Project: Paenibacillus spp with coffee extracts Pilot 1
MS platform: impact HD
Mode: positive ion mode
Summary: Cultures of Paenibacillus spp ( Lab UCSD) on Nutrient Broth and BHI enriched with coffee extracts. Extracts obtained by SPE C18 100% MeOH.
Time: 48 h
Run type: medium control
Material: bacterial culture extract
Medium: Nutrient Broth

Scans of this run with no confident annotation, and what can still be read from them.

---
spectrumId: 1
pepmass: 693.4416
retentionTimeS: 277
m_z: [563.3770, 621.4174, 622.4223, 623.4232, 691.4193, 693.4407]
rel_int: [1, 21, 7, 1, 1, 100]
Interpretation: [M+Na]+ of C33H66O13; probably CCCCCCCCCCOCCOCCOCCOCCOCCOCCOCCOCCOCCOCCOCCC(=O)O or a near isomer. Estimated probability 0.71.
Annotated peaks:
m/z 693.4407 C33H66NaO13+ (precursor)
m/z 621.4174 C30H62NaO11+ (C3H4O2 lost)

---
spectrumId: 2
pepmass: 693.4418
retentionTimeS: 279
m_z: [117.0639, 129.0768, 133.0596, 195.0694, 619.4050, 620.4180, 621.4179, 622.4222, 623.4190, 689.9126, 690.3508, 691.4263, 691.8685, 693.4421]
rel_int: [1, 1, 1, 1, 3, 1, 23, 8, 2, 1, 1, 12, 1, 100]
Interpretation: Tentatively CCCCCCCCCCOCCOCCOCCOCCOCCOCCOCCOCCOCCOCCOCCC(=O)O or a related isomer (C33H66O13, [M+Na]+). Estimated probability 0.55.

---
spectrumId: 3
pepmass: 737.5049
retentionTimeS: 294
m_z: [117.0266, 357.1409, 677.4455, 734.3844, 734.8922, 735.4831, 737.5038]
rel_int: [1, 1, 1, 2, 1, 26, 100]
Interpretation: Formula candidates: C36H74NaO13+ (score 0.12, explains 67%). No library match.

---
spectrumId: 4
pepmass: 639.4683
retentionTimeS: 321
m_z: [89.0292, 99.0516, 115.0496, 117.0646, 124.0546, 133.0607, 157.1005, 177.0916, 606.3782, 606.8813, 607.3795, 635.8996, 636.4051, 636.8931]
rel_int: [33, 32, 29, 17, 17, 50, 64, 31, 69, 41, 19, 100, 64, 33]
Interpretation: By mass alone: 157.1005 C12H13+, 115.0496 C4H7N2O2+. No confident formula. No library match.

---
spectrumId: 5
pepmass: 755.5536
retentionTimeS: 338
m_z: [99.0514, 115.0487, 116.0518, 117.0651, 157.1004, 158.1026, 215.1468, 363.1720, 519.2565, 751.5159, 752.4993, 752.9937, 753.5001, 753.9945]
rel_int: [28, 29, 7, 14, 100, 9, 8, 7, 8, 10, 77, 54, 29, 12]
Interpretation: By mass alone: 157.1004 C12H13+, 117.0651 C4H9N2O2+. No confident formula. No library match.

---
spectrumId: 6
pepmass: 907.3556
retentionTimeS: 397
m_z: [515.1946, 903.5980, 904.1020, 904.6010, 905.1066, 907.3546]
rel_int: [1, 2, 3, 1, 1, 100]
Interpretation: Best ion formula, uncertain: C42H60NaO20+. A better scan would help confirm this.

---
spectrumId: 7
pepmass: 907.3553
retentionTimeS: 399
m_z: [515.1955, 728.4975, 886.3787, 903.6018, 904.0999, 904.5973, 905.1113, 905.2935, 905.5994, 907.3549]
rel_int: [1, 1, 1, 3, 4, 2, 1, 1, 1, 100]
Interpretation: Best ion formula, uncertain: C42H60NaO20+. A better scan would help confirm this.

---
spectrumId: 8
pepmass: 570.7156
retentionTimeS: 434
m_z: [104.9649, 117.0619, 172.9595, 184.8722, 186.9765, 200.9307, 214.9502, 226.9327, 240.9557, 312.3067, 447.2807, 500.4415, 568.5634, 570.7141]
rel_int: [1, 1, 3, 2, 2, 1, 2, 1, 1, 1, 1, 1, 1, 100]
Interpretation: Likely inorganic or metal-containing ion. Estimated probability 0.80.

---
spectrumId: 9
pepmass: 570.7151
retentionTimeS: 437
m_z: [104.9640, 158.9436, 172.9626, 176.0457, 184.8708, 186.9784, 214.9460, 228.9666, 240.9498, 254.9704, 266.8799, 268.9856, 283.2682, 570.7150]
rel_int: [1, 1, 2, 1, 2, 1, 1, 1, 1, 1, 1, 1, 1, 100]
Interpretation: Likely inorganic or metal-containing ion. Estimated probability 0.65.

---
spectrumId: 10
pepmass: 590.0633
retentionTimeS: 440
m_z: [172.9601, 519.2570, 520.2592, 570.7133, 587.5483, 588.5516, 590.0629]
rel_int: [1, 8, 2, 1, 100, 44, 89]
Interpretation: Likely inorganic or metal-containing ion. A better scan would help confirm this. Estimated probability 0.78.

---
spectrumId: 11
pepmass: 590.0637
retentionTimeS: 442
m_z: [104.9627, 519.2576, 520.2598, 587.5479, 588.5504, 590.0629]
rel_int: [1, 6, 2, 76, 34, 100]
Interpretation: Likely inorganic or metal-containing ion. Estimated probability 0.80.

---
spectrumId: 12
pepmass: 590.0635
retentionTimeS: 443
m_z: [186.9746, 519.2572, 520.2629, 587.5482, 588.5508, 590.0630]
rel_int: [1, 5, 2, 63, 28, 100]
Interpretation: Likely inorganic or metal-containing ion. Estimated probability 0.80.

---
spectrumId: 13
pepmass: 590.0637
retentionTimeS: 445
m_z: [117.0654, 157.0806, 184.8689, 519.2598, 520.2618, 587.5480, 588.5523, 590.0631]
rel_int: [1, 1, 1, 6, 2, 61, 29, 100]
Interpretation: Likely inorganic or metal-containing ion. Estimated probability 0.80.

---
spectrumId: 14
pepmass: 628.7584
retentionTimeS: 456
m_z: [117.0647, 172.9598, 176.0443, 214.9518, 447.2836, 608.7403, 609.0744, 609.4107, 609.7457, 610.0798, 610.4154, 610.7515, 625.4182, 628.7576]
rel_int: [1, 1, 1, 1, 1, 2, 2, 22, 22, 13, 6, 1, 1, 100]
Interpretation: Likely inorganic or metal-containing ion. A better scan would help confirm this. Estimated probability 0.78.

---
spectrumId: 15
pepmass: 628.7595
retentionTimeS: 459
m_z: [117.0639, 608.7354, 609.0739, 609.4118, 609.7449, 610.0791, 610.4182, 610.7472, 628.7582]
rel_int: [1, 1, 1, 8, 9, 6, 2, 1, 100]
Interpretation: Likely inorganic or metal-containing ion. A better scan would help confirm this. Estimated probability 0.78.

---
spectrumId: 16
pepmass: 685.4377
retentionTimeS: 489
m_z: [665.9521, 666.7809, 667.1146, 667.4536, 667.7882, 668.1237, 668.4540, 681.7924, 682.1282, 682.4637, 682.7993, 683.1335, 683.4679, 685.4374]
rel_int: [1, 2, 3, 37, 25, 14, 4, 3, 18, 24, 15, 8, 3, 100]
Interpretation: Best ion formula, uncertain: C42H63NaO4P+. This ion alone may not settle the call. Some main peaks are unassigned, so the spectrum may be mixed.

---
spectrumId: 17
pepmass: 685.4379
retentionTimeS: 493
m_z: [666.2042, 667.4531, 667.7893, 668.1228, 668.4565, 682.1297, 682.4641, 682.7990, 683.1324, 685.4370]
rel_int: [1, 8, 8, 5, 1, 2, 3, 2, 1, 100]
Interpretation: Ion formula C42H63NaO4P+; adduct and structure open. This ion alone may not settle the call.

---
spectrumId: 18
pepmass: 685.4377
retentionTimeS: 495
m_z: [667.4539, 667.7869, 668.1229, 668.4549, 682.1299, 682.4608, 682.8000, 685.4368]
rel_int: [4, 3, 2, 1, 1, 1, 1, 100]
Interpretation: Ion formula C42H63NaO4P+; adduct and structure open. This ion alone may not settle the call.

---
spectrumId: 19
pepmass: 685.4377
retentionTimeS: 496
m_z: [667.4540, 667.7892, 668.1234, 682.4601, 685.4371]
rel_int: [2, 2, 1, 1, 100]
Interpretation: Ion formula C42H63NaO4P+; adduct and structure open. This ion alone may not settle the call.

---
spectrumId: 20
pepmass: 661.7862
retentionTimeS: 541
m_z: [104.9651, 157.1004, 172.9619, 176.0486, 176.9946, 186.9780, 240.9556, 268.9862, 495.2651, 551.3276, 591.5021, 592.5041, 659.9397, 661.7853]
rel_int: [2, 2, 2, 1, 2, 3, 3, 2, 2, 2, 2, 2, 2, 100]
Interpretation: Likely inorganic or metal-containing ion. Estimated probability 0.65.

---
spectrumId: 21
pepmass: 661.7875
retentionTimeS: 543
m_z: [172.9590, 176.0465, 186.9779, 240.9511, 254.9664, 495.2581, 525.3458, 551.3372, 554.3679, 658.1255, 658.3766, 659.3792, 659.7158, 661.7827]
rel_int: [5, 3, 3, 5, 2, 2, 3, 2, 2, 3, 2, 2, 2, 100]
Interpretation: Likely inorganic or metal-containing ion. A better scan would help confirm this. Estimated probability 0.55.

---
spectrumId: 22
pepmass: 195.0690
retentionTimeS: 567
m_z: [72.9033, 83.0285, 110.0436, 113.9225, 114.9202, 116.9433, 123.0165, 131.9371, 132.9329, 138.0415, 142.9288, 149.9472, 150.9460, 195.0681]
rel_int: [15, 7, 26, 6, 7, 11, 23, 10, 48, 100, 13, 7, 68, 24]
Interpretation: Likely inorganic or metal-containing ion. A better scan would help confirm this. Estimated probability 0.78.

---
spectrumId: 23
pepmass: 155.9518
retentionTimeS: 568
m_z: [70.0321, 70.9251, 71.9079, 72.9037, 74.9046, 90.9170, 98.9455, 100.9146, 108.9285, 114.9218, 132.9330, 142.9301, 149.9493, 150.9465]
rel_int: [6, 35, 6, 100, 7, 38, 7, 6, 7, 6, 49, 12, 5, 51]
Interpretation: Likely inorganic or metal-containing ion. Estimated probability 0.80.

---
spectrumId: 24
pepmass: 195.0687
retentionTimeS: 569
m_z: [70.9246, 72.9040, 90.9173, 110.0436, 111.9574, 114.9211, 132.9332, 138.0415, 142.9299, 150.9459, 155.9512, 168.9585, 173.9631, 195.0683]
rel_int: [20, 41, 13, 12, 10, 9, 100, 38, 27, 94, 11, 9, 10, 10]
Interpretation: Likely inorganic or metal-containing ion. Estimated probability 0.80.

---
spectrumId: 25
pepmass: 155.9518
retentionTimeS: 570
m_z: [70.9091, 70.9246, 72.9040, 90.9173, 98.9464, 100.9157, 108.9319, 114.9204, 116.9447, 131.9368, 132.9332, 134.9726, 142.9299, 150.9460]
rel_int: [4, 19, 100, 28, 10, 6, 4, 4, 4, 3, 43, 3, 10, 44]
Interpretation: Likely inorganic or metal-containing ion. Estimated probability 0.80.

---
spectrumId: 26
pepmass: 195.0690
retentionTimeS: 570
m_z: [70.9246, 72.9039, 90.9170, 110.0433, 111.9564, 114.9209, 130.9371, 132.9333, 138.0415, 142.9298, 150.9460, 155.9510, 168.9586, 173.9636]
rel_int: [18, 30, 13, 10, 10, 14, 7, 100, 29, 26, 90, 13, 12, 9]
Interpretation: Likely inorganic or metal-containing ion. Estimated probability 0.80.

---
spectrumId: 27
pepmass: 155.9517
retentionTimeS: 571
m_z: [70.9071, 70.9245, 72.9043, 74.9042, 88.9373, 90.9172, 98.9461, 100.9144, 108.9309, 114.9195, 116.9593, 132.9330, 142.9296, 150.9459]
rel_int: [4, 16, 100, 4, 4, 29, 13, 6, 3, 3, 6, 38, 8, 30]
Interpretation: Likely inorganic or metal-containing ion. Estimated probability 0.80.

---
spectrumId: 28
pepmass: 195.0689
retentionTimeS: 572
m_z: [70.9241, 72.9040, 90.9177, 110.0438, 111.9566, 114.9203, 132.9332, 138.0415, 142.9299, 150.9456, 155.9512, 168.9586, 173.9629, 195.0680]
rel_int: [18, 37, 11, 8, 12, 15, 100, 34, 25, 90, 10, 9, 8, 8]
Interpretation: Likely inorganic or metal-containing ion. Estimated probability 0.80.

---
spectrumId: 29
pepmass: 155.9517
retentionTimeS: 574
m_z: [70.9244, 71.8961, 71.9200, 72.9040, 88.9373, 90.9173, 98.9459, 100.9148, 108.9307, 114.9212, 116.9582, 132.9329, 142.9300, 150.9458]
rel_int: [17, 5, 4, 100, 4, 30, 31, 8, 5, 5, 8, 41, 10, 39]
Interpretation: Likely inorganic or metal-containing ion. Estimated probability 0.80.
